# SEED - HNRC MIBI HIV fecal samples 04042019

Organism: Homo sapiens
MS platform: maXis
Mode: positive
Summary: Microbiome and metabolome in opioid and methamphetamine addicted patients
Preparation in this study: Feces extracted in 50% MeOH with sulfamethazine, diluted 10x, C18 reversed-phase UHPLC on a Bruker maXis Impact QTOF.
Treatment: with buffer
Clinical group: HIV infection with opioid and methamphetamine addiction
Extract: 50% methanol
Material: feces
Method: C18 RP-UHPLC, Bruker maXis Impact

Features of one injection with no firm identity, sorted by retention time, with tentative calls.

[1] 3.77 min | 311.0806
92.0492:20[C6H6N+ (piece *c1ccc(N)cc1)] 108.0439:36[C6H6NO+] 109.0481:2 127.0495:4[C5H7N2O2+] 141.0530:3 154.0608:10[C6H8N3O2+ (piece *Nc1cc(OC)nc(OC)n1)] 155.0680:8 156.0111:38[C6H6NO2S+ (piece *S(=O)(=O)c1ccc(N)cc1)] 156.0764:100[C6H10N3O2+ (piece *Nc1cc(OC)nc(OC)n1)] 157.0126:2 157.0792:6 173.0583:8 218.0231:8[C6H8N3O4S+ (piece *S(=O)(=O)Nc1cc(OC)nc(OC)n1)] 230.0788:4 245.1028:9[C12H13N4O2+ (H2O2S lost)] 311.0803:19[C12H15N4O4S+ precursor]
Likely Sulfadimethoxine, COc1cc(NS(=O)(=O)c2ccc(N)cc2)nc(OC)n1 (C12H14N4O4S, [M+H]+).
Possible structures for C12H14N4O4S [M+H]+ (probability): Sulfadimethoxine, COc1cc(NS(=O)(=O)c2ccc(N)cc2)nc(OC)n1 (79%); sulphamoprine, COc1cc(OC)nc(NS(=O)(=O)c2ccc(N)cc2)n1 (9%); Sulfadoxine, COc1ncnc(NS(=O)(=O)c2ccc(N)cc2)c1OC (5%); not listed (7%)

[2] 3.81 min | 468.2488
110.0711:8[C5H8N3+] 156.0764:7[C6H10N3O2+] 271.1423:3 285.1589:13[C17H21N2O2+] 286.1627:2 343.1638:17[C19H23N2O4+] 344.1720:100[C19H24N2O4+•] 345.1759:23 420.2836:3 466.2905:9 468.2486:10[C26H34N3O5+ precursor]
Tentative composition C26H34N3O5+. This scan alone may not settle the call.

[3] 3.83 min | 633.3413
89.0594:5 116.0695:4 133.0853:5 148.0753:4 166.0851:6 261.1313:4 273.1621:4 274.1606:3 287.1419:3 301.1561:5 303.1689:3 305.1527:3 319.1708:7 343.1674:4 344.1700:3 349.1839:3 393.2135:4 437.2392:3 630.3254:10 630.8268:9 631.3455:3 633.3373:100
Small ions: 133.0853 C6H13O3+, 89.0594 C4H9O2+. No formula scored well. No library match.

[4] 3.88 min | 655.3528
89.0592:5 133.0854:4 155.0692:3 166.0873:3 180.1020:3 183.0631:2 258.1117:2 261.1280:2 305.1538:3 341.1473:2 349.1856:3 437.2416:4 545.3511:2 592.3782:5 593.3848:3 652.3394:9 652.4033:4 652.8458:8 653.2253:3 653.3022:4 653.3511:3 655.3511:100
Tentative composition C30H55O15+. This scan alone may not settle the call.

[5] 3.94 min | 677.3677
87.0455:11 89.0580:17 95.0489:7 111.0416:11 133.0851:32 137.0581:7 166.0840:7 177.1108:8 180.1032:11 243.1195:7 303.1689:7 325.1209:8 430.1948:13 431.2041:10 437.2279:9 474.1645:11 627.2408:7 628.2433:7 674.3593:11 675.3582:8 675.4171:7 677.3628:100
Small ions: 95.0489 C6H7O+. No formula scored well. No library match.

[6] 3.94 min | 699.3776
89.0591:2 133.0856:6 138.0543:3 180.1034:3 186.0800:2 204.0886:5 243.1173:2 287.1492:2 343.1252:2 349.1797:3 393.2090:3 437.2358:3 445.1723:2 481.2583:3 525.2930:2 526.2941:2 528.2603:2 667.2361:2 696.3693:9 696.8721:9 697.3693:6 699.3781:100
Small ions: 138.0543 C7H8NO2+, 133.0856 C6H13O3+, 89.0591 C4H9O2+. No formula scored well. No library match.

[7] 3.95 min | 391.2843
95.0846:14[C7H11+] 105.0696:18[C8H9+] 119.0855:21[C9H11+] 131.0849:23[C10H11+] 133.0995:21 135.1161:16[C10H15+] 145.1004:33[C11H13+] 147.1160:22[C11H15+] 159.1159:39[C12H15+] 161.1321:21[C12H17+] 171.1140:17 173.1329:16[C13H17+] 197.1328:17[C15H17+] 199.1498:51 211.1481:19[C16H19+] 213.1646:17 223.1469:17 261.1840:14[C17H25O2+] 337.2552:30 355.2633:100[C24H35O2+ (2 H2O lost)] 356.2647:24 373.2744:16
C24H39O4+; most likely C24H38O4 as [M+H]+. No structure assigned. Likely class: Steroids and steroid derivatives.
Possible structures (probability): CC(CCC(=O)O)C1CCC2C3CC(=O)C4CC(O)CCC4(C)C3CCC12C as [M+H]+ (16%); 3beta,7beta-Dihydroxychol-5-en-24-oic Acid, CC(CCC(=O)O)C1CCC2C3C(O)C=C4CC(O)CCC4(C)C3CCC12C as [M+H]+ (6%); Muricholic acid, CC(CCC(=O)O)C1CCC2C3C(O)C(O)C4CC(O)CCC4(C)C3CCC12C as [M+H-H2O]+ (4%); 12alpha-hydroxy-3-oxo-5beta-cholan-24-oate, CC(CCC(=O)O)C1CCC2C3CCC4CC(=O)CCC4(C)C3CC(O)C12C as [M+H]+ (4%); not listed (70%)

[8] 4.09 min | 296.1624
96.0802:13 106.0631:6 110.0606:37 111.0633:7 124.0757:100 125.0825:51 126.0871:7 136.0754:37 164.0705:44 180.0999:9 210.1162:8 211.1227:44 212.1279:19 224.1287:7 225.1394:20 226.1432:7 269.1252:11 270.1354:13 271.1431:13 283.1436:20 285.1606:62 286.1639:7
Small ions: 136.0754 C8H10NO+, 124.0757 C7H10NO+, 96.0802 C6H10N+. No formula scored well. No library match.

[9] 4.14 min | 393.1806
83.0725:2 100.0753:38[C5H10NO+] 101.0798:4 137.0587:10[C8H9O2+] 156.0802:3 166.0861:36[C9H12NO2+] 167.0883:5 168.0795:7[C12H10N+] 183.0673:20[C12H9NO+•] 184.0756:28[C12H10NO+] 192.1019:19[C11H14NO2+] 193.1037:3 194.0959:38[C14H12N+] 195.0991:6 196.0752:25[C13H10NO+] 197.0790:5 210.1120:100[C11H16NO3+] 211.1177:8 222.0907:77[C15H12NO+] 223.0947:13 283.1431:13[C17H19N2O2+] 393.1794:53[C23H25N2O4+ precursor]
Tentatively Oc1ccccc1OCCNCC(O)COc1cccc2[nH]c3ccccc3c12 (C23H24N2O4, [M+H]+). Likely class: Indoles and derivatives.
Possible structures for C23H24N2O4 [M+H]+ (probability): Oc1ccccc1OCCNCC(O)COc1cccc2[nH]c3ccccc3c12 (70%); not listed (30%)

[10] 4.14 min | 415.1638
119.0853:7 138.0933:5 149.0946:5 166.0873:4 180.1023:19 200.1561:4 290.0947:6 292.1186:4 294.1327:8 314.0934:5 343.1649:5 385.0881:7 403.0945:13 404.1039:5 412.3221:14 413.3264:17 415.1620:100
Tentative composition C23H24N2NaO4+. Another ion of the same compound would help confirm this.

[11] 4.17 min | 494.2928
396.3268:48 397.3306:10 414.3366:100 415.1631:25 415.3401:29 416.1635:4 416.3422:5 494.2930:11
C27H44NO5S+; most likely C27H43NO5S as [M+H]+. No structure assigned.

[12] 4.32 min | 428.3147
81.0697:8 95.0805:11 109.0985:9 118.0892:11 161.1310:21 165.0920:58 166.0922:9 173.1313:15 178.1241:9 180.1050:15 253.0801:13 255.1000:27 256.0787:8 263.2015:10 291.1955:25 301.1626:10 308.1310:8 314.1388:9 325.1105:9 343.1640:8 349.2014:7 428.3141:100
Small ions: 173.1313 C13H17+, 81.0697 C6H9+. No formula scored well. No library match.

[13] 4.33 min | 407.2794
145.1007:22[C11H13+] 147.1160:19[C11H15+] 157.1011:16[C12H13+] 159.1166:18[C12H15+] 161.1325:15[C12H17+] 185.1324:14[C14H17+] 197.1327:38[C15H17+] 199.1482:22[C15H19+] 211.1482:18[C16H19+] 213.1634:59[C16H21+] 222.0911:41 224.1273:37 243.1380:36 283.1440:26 307.2420:77[C23H31+] 308.2453:19 317.2261:15[C24H29+ (H10O5 lost)] 325.2523:29[C23H33O+ (CH6O4 lost)] 335.2356:30[C24H31O+ (H8O4 lost)] 353.2471:100[C24H33O2+ (3 H2O lost)] 354.2515:31 371.2570:23[C24H35O3+ (2 H2O lost)]
Likely 3-alpha-7-beta-12-keto, CC(CCC(=O)O)C1CCC2C3C(O)CC4CC(O)CCC4(C)C3CC(=O)C12C (C24H38O5, [M+H]+).
Possible structures for C24H38O5 [M+H]+ (probability): 3-alpha-7-beta-12-keto, CC(CCC(=O)O)C1CCC2C3C(O)CC4CC(O)CCC4(C)C3CC(=O)C12C (78%); CC(CCC(=O)O)C1CC(=O)C2C3CCC4CC(O)CCC4(C)C3CC(O)C12C (3%); not listed (19%)

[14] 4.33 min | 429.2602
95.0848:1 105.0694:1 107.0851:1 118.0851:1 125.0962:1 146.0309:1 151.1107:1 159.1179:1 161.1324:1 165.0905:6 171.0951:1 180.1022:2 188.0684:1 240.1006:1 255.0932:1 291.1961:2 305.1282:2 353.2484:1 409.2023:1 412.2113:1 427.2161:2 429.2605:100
Ion formula C24H38NaO5+; adduct and structure open. Another ion of the same compound would help confirm this.

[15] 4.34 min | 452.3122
81.0713:7 110.0714:53[C5H8N3+] 119.0850:8[C9H11+] 145.1008:8[C11H13+] 147.1176:7 148.0036:8 156.0765:40[C6H10N3O2+] 157.1006:7[C12H13+] 161.0940:9[C9H11N3+•] 161.1308:8 166.0874:9 183.1174:7 195.1163:6[C15H15+] 213.1622:6[C16H21+] 343.1642:6 404.2920:11 405.2900:8 406.3098:35 407.3022:11 408.3204:5[C23H42N3O3+ (CO2 lost)] 450.2966:22 452.3115:100[C24H42N3O5+ precursor]
C24H42N3O5+; most likely C24H41N3O5 as [M+H]+. No structure assigned.
Possible structures for C24H41N3O5 [M+H]+ (probability): O=C(O)CCCCCCCCCCCCCCCCC(=O)NC(Cc1cnc[nH]1)C(=O)O (in silico) (13%); not listed (87%)

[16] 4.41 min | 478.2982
166.0856:2 184.0739:2 285.1961:5 310.1791:2 345.2167:13 346.2205:4 358.1542:4 359.1544:4 380.3309:100[C27H42N+ (H2O4S lost)] 381.3338:36 382.3397:7 398.3405:33[C27H44NO+ (SO3 lost)] 399.3469:9 478.2984:36[C27H44NO4S+ precursor]
Tentative composition C27H44NO4S+.

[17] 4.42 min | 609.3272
124.0757:7[C7H10NO+] 164.0693:3 180.1016:100[C10H14NO2+] 181.1048:14 182.0804:4 287.1419:2 301.1549:5[C17H21N2O3+] 303.1696:42[C17H23N2O3+] 304.1735:12 317.1492:4[C17H21N2O4+] 347.1562:2 357.1847:3 484.2412:9[C26H34N3O6+]
C33H45N4O7+; most likely C33H44N4O7 as [M+H]+. No structure assigned. Likely class: Tetrapyrroles and derivatives.
Possible structures for C33H44N4O7 [M+H]+ (probability): CCC1=C(C)C(Cc2[nH]c(Cc3[nH]c(CC4NC(=O)C(C)=C4CCO)c(C)c3CCC(=O)O)c(CCC(=O)O)c2C)NC1=O (30%); CC=C1C(=O)NC(Cc2[nH]c(Cc3[nH]c(=CC4NC(=O)C(C)C4CC)c(=CO)c3CCC(=O)O)c(CCC(=O)O)c2C)C1C (4%); CCC1C(=O)NC(Cc2[nH]c(Cc3[nH]c(C=C4NC(=O)C(C)C4CC)c(C)c3CCC(=O)O)c(CCC(=O)O)c2C)C1=CO (4%); not listed (62%)

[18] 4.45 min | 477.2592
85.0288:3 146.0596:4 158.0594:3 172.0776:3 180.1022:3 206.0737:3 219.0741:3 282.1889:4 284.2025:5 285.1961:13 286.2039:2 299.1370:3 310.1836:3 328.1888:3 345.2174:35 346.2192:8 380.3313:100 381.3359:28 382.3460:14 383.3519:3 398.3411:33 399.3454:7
Tentative composition C25H37N2O7+. This scan alone may not settle the call. Much of the strong signal is not assigned to this ion.

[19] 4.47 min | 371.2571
105.0697:8[C8H9+] 107.0852:7[C8H11+] 119.0851:9[C9H11+] 133.1009:14[C10H13+] 145.1009:18[C11H13+] 147.1162:14[C11H15+] 157.1011:9[C12H13+] 159.1166:23[C12H15+] 161.1322:7[C12H17+] 171.1169:12[C13H15+] 173.1324:9[C13H17+] 185.1321:10[C14H17+] 199.1479:10[C15H19+] 211.1473:9[C16H19+] 213.1632:31[C16H21+] 227.1792:8[C17H23+] 241.1942:7[C18H25+] 245.1536:9[C16H21O2+] 247.1679:10[C16H23O2+] 337.2535:9 355.2625:100 356.2661:15
Ion formula C24H35O3+; adduct and structure open.

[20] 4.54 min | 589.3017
299.1395:8 301.1543:4[C17H21N2O3+] 333.1845:6[C23H25O2+] 346.1919:14[C24H26O2+•] 347.1955:4 348.2070:24[C22H26N3O+] 349.2097:6 392.1978:13 393.1988:3 405.2044:8[C26H29O4+] 406.2126:18 407.2148:5 421.2360:21 422.2389:6 447.2162:7[C28H31O5+] 462.2024:6 463.2084:4 464.2179:100 465.2238:82[C26H31N3O5+•] 466.2303:34 467.2355:8 589.3006:29[C33H41N4O6+ precursor]
C33H41N4O6+; most likely C33H40N4O6 as [M+H]+. No structure assigned.
Possible structures for C33H40N4O6 [M+H]+ (probability): CC=C1C(=CC2=NC(=Cc3[nH]c(CC4NC(=O)C(CC)=C4C)c(C)c3CCC(=O)O)C(CCC(=O)O)=C2C)NC(=O)C1C (in silico) (13%); not listed (87%)

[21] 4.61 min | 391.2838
107.0851:30[C8H11+] 119.0861:38[C9H11+] 121.1002:27[C9H13+] 133.1008:51[C10H13+] 145.0997:35 147.1164:78[C11H15+] 157.1010:27[C12H13+] 159.1166:36[C12H15+] 161.1330:59[C12H17+] 171.1185:29 173.1315:28[C13H17+] 175.1474:25[C13H19+] 199.1478:31[C15H19+] 201.1652:25 207.1385:28 213.1638:40[C16H21+] 247.1679:28[C16H23O2+] 261.1851:51[C17H25O2+] 353.2448:41 355.2632:100[C24H35O2+ (2 H2O lost)] 356.2656:34 373.2724:26[C24H37O3+ (H2O lost)]
C24H39O4+; most likely C24H38O4 as [M+H]+. No structure assigned.
Possible structures (probability): CC(CCC(=O)O)C1CCC2C3CC(=O)C4CC(O)CCC4(C)C3CCC12C as [M+H]+ (16%); 3beta,7beta-Dihydroxychol-5-en-24-oic Acid, CC(CCC(=O)O)C1CCC2C3C(O)C=C4CC(O)CCC4(C)C3CCC12C as [M+H]+ (6%); Muricholic acid, CC(CCC(=O)O)C1CCC2C3C(O)C(O)C4CC(O)CCC4(C)C3CCC12C as [M+H-H2O]+ (4%); 12alpha-hydroxy-3-oxo-5beta-cholan-24-oate, CC(CCC(=O)O)C1CCC2C3CCC4CC(=O)CCC4(C)C3CC(O)C12C as [M+H]+ (4%); not listed (70%)

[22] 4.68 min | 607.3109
148.0751:25[C9H10NO+] 149.0797:3 166.0859:100[C9H12NO2+] 167.0889:10 168.1003:3 180.1017:12[C10H14NO2+] 273.1600:18[C16H21N2O2+] 274.1617:3 291.1698:26[C16H23N2O3+] 292.1722:5 299.1391:6[C17H19N2O3+] 301.1526:2 303.1691:5[C17H23N2O3+] 305.1513:2 357.1429:3 452.2210:3 462.1999:3 464.2159:2 480.2116:8[C26H30N3O6+] 481.2162:4 482.2298:6[C31H32NO4+] 587.2872:4
C33H43N4O7+; most likely C33H42N4O7 as [M+H]+. No structure assigned.
